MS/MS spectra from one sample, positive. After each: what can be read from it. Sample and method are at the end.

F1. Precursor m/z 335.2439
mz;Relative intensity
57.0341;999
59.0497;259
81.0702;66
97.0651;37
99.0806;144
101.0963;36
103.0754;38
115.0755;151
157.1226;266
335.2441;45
Candidate ion formulas, none certain: C17H35O6+ 0.74; C18H31N4O2+ 0.17. The first would be C17H34O6 as [M+H]+. Under C17H35O6+: assigned ions: 157.1226 C9H17O2+, 115.0755 C6H11O2+, 99.0806 C6H11O+, 81.0702 C6H9+, 59.0497 C3H7O+, 57.0341 C3H5O+. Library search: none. Retention time: 7.8 min.

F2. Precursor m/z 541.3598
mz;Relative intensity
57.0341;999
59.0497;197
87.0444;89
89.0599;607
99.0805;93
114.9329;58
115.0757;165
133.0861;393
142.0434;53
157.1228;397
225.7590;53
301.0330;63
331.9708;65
Best ion formula, uncertain: C26H53O11+. Another ion of the same compound would help confirm this. Retention time: 7.8 min.
Assigned peaks: 157.1228 C9H17O2+; 133.0861 C6H13O3+; 115.0757 C6H11O2+; 99.0805 C6H11O+; 89.0599 C4H9O2+; 87.0444 C4H7O2+; 59.0497 C3H7O+; 57.0341 C3H5O+

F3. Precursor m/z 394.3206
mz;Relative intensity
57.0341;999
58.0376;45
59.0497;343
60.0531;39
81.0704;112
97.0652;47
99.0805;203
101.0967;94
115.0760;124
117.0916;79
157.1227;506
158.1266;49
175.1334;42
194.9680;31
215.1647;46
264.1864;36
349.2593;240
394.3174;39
Small ions: 157.1227 C9H17O2+, 117.0916 C6H13O2+, 115.0760 C6H11O2+, 101.0967 C6H13O+, 99.0805 C6H11O+, 81.0704 C6H9+, 59.0497 C3H7O+, 57.0341 C3H5O+. Formula: undetermined. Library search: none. Retention time: 8.6 min.

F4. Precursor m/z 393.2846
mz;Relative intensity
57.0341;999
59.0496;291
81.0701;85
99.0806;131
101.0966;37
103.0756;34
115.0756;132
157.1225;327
Best ion formula, uncertain: C20H41O7+. Retention time: 8.7 min.
Possible structures for C20H40O7 [M+H]+ (probability): C=COCC(C)OCC(C)OCC(C)OCC(C)OCC(C)OCC(C)O 0.07; C=COC(C)COC(C)COC(C)COC(C)COC(C)COC(C)CO 0.06; something else 0.87
Assigned peaks: 157.1225 C9H17O2+; 115.0756 C6H11O2+; 99.0806 C6H11O+; 81.0701 C6H9+; 59.0496 C3H7O+; 57.0341 C3H5O+

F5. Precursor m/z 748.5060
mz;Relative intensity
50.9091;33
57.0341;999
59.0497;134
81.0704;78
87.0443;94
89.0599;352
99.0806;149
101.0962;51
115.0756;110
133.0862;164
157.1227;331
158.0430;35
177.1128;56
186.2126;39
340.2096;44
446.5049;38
Best ion formula, uncertain: C35H74NO15+. This spectrum alone may not be enough to confirm it. Retention time: 8.7 min.
Possible structures for C35H70O15 [M+NH4]+ (probability): CCCCCCCCC(=O)OCCOCCOCCOCCOCCOCCOCCOCCOCCOCCOCCOCCOCCO 0.33; something else 0.67
Assigned peaks: 177.1128 C8H17O4+; 157.1227 C9H17O2+; 133.0862 C6H13O3+; 115.0756 C6H11O2+; 101.0962 C6H13O+; 99.0806 C6H11O+; 89.0599 C4H9O2+; 87.0443 C4H7O2+; 81.0704 C6H9+; 59.0497 C3H7O+; 57.0341 C3H5O+

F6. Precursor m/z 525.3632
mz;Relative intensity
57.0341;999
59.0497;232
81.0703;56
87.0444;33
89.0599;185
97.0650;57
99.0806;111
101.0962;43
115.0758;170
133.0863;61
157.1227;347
Best ion formula, uncertain: C26H53O10+. Another ion of the same compound would help confirm this. Retention time: 8.9 min.
Assigned peaks: 157.1227 C9H17O2+; 133.0863 C6H13O3+; 115.0758 C6H11O2+; 101.0962 C6H13O+; 99.0806 C6H11O+; 97.0650 C6H9O+; 89.0599 C4H9O2+; 81.0703 C6H9+; 59.0497 C3H7O+; 57.0341 C3H5O+

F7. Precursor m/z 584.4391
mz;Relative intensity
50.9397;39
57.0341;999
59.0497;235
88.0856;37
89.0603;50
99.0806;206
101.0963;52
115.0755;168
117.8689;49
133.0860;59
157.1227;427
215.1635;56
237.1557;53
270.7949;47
Likely formula C29H58O10 ([M+NH4]+, ion C29H62NO10+). Class: Organooxygen compounds. Retention time: 9.5 min.
Possible structures for C29H58O10 [M+NH4]+ (probability): C=COC(C)COC(C)COC(C)COC(C)COC(C)COC(C)COC(C)COC(C)COC(C)CO 0.14; C=COCC(C)OCC(C)OCC(C)OCC(C)OCC(C)OCC(C)OCC(C)OCC(C)OCC(C)O (in silico) 0.03; something else 0.83
Assigned peaks: 215.1635 C12H23O3+; 157.1227 C9H17O2+; 133.0860 C6H13O3+; 115.0755 C6H11O2+; 101.0963 C6H13O+; 99.0806 C6H11O+; 89.0603 C4H9O2+; 59.0497 C3H7O+; 57.0341 C3H5O+

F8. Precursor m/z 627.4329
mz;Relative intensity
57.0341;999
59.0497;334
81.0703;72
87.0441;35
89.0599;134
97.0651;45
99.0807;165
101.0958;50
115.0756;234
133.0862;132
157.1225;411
Best ion formula, uncertain: C31H63O12+. Another ion of the same compound would help confirm this. Retention time: 9.6 min.
Assigned peaks: 157.1225 C9H17O2+; 133.0862 C6H13O3+; 115.0756 C6H11O2+; 101.0958 C6H13O+; 99.0807 C6H11O+; 97.0651 C6H9O+; 89.0599 C4H9O2+; 81.0703 C6H9+; 59.0497 C3H7O+; 57.0341 C3H5O+

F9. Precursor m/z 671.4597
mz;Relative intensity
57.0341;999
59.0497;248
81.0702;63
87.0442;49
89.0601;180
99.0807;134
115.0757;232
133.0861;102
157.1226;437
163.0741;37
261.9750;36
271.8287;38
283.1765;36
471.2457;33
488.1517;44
Best ion formula, uncertain: C33H67O13+. Another ion of the same compound would help confirm this. Retention time: 9.6 min.
Assigned peaks: 157.1226 C9H17O2+; 133.0861 C6H13O3+; 115.0757 C6H11O2+; 99.0807 C6H11O+; 89.0601 C4H9O2+; 87.0442 C4H7O2+; 81.0702 C6H9+; 59.0497 C3H7O+; 57.0341 C3H5O+

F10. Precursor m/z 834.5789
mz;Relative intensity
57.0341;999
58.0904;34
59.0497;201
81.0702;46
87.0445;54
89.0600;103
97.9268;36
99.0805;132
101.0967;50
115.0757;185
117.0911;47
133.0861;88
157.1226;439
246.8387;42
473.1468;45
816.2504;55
Small ions: 157.1226 C9H17O2+, 133.0861 C6H13O3+, 115.0757 C6H11O2+, 101.0967 C6H13O+, 99.0805 C6H11O+, 89.0600 C4H9O2+, 87.0445 C4H7O2+, 59.0497 C3H7O+, 57.0341 C3H5O+. Formula: undetermined. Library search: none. Retention time: 10.2 min.

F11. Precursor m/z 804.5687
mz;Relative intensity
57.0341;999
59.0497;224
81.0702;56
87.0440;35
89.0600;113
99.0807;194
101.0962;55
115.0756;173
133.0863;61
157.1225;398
Small ions: 157.1225 C9H17O2+, 133.0863 C6H13O3+, 115.0756 C6H11O2+, 101.0962 C6H13O+, 99.0807 C6H11O+, 89.0600 C4H9O2+, 81.0702 C6H9+, 59.0497 C3H7O+, 57.0341 C3H5O+. Formula: undetermined. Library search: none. Retention time: 10.5 min.

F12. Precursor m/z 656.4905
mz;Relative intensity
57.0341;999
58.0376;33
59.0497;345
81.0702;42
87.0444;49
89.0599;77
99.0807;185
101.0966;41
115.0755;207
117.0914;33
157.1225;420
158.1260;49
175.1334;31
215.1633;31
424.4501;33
Small ions: 157.1225 C9H17O2+, 115.0755 C6H11O2+, 99.0807 C6H11O+, 89.0599 C4H9O2+, 59.0497 C3H7O+, 57.0341 C3H5O+. Candidate ion formulas, none certain: C40H66NO6+ 0.50. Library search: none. Retention time: 10.5 min.

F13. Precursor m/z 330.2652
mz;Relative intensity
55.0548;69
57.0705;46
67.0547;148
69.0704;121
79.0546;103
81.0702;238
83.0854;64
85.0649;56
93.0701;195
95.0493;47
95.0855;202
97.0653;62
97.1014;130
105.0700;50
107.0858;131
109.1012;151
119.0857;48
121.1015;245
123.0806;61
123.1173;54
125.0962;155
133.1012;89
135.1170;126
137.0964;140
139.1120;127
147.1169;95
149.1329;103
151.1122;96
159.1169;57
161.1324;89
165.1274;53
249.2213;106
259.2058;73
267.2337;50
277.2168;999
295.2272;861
[M+NH4]+ of C18H32O4; a weak lead is CCCCCC1OC1CC1OC1CCCCCCCC(=O)O or something close to it. Retention time: 10.8 min.
Possible structures for C18H32O4 [M+NH4]+ (probability): CCCCCC1OC1CC1OC1CCCCCCCC(=O)O 0.41; something else 0.59
Assigned peaks: 295.2272 C18H31O3+ loss of H2O + NH3; 277.2168 C18H29O2+ loss of 2 H2O + NH3; 259.2058 C18H27O+ loss of H9NO3; 249.2213 C17H29O+ loss of CH7NO3; 165.1274 C11H17O+; 161.1324 C12H17+; 159.1169 C12H15+; 151.1122 C10H15O+; 149.1329 C11H17+; 147.1169 C11H15+; 139.1120 C9H15O+; 137.0964 C9H13O+; 135.1170 C10H15+; 133.1012 C10H13+; 125.0962 C8H13O+; 123.1173 C9H15+; 123.0806 C8H11O+; 121.1015 C9H13+; 119.0857 C9H11+; 109.1012 C8H13+; 107.0858 C8H11+; 105.0700 C8H9+; 97.1014 C7H13+; 97.0653 C6H9O+; 95.0855 C7H11+; 95.0493 C6H7O+; 93.0701 C7H9+; 85.0649 C5H9O+; 83.0854 C6H11+; 81.0702 C6H9+; 79.0546 C6H7+; 69.0704 C5H9+; 67.0547 C5H7+; 57.0705 C4H9+; 55.0548 C4H7+

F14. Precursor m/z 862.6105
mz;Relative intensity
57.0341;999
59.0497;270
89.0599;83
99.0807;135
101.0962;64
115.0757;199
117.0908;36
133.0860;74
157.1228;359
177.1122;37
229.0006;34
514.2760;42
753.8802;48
Small ions: 157.1228 C9H17O2+, 133.0860 C6H13O3+, 115.0757 C6H11O2+, 101.0962 C6H13O+, 99.0807 C6H11O+, 89.0599 C4H9O2+, 59.0497 C3H7O+, 57.0341 C3H5O+. Formula: undetermined. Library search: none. Retention time: 10.8 min.

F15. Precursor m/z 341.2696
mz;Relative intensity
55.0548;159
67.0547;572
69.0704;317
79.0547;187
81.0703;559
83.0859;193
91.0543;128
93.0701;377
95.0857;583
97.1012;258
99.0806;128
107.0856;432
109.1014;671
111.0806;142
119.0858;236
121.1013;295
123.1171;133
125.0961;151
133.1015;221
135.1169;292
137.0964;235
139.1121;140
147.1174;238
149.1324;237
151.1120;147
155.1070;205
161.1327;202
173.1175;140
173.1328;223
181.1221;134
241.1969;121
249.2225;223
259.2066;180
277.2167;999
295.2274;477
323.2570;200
A weak lead: FA 18:2;O2 ethyl ester, C20H36O4, [M+H]+. Retention time: 10.8 min.
Assigned peaks: 295.2274 C18H31O3+ loss of C2H6O; 277.2167 C18H29O2+ loss of C2H8O2; 259.2066 C18H27O+ loss of C2H10O3; 249.2225 C17H29O+ loss of C3H8O3; 181.1221 C11H17O2+; 173.1328 C13H17+; 173.1175 C9H17O3+; 161.1327 C12H17+; 155.1070 C9H15O2+; 151.1120 C10H15O+; 149.1324 C11H17+; 147.1174 C11H15+; 139.1121 C9H15O+; 137.0964 C9H13O+; 135.1169 C10H15+; 133.1015 C10H13+; 125.0961 C8H13O+; 123.1171 C9H15+; 121.1013 C9H13+; 119.0858 C9H11+; 111.0806 C7H11O+; 109.1014 C8H13+; 107.0856 C8H11+; 99.0806 C6H11O+; 97.1012 C7H13+; 95.0857 C7H11+; 93.0701 C7H9+; 91.0543 C7H7+; 83.0859 C6H11+; 81.0703 C6H9+; 79.0547 C6H7+; 69.0704 C5H9+; 67.0547 C5H7+; 55.0548 C4H7+

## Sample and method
MS platform: Q Exactive
Study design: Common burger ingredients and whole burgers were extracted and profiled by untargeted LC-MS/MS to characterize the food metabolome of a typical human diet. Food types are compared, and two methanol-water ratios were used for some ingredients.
Extract: methanol-water 1:1
Material: Buns
Method: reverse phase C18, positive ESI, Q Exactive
Data set: Burger ingredients common human diet
Keywords: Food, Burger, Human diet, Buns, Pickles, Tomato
